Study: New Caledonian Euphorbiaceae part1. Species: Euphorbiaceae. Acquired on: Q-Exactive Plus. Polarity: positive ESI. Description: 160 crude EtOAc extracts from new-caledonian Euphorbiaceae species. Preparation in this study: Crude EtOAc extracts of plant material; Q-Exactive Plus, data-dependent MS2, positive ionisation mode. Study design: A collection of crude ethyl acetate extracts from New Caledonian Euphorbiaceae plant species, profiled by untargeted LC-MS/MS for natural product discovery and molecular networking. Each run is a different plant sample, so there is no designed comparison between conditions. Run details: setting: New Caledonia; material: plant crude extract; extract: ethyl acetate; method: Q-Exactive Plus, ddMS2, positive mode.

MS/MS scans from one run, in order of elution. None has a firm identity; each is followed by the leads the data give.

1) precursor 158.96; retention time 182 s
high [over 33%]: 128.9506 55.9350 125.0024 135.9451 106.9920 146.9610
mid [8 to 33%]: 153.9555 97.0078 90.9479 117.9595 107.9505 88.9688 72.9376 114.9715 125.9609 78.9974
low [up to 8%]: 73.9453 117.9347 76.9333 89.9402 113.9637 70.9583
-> Reads as inorganic or metal-containing ion.

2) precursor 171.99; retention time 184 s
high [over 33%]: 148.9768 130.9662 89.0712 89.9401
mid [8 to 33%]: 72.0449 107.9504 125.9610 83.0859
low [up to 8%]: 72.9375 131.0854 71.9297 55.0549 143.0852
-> Reads as inorganic or metal-containing ion.

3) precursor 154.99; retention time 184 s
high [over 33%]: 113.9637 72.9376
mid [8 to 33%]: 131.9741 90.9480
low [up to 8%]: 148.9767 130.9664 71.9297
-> Reads as inorganic or metal-containing ion.

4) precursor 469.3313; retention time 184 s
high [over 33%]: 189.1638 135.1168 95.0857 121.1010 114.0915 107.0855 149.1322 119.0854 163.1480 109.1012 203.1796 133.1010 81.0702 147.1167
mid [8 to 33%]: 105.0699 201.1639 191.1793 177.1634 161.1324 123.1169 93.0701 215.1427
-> Fragments with one fitting formula: 163.1480 C12H19+, 161.1324 C12H17+, 149.1322 C11H17+, 123.1169 C9H15+, 119.0854 C9H11+, 114.0915 C6H12NO+, 109.1012 C8H13+, 107.0855 C8H11+, 105.0699 C8H9+, 95.0857 C7H11+, 93.0701 C7H9+, 81.0702 C6H9+. No confident formula. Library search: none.

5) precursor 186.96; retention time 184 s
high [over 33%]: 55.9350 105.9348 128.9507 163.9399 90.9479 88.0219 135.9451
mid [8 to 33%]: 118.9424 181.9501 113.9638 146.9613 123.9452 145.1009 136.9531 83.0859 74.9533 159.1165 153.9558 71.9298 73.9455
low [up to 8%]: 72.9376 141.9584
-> Reads as inorganic or metal-containing ion.

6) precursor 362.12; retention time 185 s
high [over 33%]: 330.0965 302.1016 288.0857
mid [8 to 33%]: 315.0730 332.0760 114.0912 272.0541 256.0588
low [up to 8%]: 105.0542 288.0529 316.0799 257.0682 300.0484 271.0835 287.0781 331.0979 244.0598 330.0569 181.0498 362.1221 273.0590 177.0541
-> Fragments with one fitting formula: 114.0912 C6H12NO+, 105.0542 C4H9O3+. No confident formula. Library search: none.

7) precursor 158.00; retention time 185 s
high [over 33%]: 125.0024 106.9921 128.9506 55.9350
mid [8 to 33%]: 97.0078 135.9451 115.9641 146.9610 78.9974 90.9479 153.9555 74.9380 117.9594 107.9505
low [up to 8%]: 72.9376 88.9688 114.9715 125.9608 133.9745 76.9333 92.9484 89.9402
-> Reads as inorganic or metal-containing ion.

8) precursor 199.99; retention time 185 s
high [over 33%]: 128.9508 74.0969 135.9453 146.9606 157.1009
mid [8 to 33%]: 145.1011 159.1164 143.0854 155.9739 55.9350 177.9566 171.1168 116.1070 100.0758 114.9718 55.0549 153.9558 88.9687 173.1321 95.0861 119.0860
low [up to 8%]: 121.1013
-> Probably not a sample metabolite as such: iron adduct ion, FeC4H13O3Cl+.

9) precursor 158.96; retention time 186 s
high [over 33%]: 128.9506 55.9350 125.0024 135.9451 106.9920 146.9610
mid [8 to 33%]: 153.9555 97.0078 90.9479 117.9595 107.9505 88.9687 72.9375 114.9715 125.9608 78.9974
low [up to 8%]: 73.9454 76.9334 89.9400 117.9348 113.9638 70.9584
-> Reads as inorganic or metal-containing ion.

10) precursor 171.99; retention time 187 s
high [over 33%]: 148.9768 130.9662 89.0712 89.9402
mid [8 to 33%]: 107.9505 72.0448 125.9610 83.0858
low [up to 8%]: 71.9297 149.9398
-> Reads as inorganic or metal-containing ion.

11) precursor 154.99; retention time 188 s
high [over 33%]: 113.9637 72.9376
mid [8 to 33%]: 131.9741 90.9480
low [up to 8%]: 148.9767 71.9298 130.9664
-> Reads as inorganic or metal-containing ion.

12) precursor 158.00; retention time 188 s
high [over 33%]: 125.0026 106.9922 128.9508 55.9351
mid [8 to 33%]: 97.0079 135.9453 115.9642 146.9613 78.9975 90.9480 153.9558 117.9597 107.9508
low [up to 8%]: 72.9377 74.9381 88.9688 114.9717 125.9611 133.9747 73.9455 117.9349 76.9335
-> Reads as inorganic or metal-containing ion.

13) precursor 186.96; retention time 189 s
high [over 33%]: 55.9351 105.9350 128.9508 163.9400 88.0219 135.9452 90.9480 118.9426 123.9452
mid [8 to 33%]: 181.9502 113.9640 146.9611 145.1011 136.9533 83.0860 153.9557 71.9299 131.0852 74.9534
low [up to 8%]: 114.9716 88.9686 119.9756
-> Reads as inorganic or metal-containing ion.

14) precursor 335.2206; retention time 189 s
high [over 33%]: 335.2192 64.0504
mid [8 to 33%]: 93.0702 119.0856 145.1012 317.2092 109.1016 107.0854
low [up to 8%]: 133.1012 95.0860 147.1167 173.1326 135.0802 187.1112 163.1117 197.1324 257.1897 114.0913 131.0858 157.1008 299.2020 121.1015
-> Fragments with one fitting formula: 173.1326 C13H17+, 163.1117 C11H15O+, 157.1008 C12H13+, 131.0858 C10H11+, 119.0856 C9H11+, 114.0913 C6H12NO+, 109.1016 C8H13+, 107.0854 C8H11+, 95.0860 C7H11+, 93.0702 C7H9+. No confident formula. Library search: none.

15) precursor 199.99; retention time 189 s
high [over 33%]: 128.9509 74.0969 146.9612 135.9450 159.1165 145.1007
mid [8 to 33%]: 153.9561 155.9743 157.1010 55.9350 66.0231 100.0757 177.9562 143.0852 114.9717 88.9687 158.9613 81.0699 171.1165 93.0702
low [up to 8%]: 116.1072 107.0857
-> Probably not a sample metabolite as such: iron adduct ion, FeC4H13O3Cl+.

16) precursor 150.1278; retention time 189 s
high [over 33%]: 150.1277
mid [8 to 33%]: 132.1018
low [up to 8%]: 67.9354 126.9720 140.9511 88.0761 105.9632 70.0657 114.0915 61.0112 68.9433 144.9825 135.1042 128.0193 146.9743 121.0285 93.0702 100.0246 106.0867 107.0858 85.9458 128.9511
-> Fragments with one fitting formula: 107.0858 C8H11+, 93.0702 C7H9+, 70.0657 C4H8N+. Commonly read as 70.0657 (proline immonium), though other structures fit. No confident formula. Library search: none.

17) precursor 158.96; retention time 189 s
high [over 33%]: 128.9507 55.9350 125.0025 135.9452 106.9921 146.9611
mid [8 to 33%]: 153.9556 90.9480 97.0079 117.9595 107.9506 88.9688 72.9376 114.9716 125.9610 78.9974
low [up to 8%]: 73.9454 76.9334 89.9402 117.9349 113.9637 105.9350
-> Reads as inorganic or metal-containing ion.

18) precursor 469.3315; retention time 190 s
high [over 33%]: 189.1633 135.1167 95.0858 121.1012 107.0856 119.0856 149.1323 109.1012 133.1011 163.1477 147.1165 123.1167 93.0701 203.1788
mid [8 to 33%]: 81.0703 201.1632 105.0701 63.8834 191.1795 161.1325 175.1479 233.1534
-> Fragments with one fitting formula: 163.1477 C12H19+, 161.1325 C12H17+, 149.1323 C11H17+, 123.1167 C9H15+, 119.0856 C9H11+, 109.1012 C8H13+, 107.0856 C8H11+, 105.0701 C8H9+, 95.0858 C7H11+, 93.0701 C7H9+, 81.0703 C6H9+. No confident formula. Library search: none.

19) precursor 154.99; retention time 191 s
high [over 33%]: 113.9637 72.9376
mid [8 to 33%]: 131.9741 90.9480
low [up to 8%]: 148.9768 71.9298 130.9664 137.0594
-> Reads as inorganic or metal-containing ion.

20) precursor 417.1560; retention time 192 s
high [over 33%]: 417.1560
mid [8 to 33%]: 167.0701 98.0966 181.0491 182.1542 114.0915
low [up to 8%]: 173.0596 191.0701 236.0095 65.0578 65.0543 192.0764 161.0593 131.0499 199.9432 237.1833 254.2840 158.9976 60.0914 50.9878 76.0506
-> Fragments with one fitting formula: 114.0915 C6H12NO+, 98.0966 C6H12N+. No confident formula. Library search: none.

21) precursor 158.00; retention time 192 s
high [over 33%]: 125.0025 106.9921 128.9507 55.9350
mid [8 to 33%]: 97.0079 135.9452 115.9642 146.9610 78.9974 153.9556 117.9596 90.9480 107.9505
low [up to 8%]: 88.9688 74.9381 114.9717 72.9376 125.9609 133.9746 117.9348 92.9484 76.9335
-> Reads as inorganic or metal-containing ion.

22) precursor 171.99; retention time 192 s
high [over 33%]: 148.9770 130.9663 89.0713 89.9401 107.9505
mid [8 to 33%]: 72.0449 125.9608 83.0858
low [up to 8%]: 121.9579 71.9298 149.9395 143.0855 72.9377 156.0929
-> Reads as inorganic or metal-containing ion.
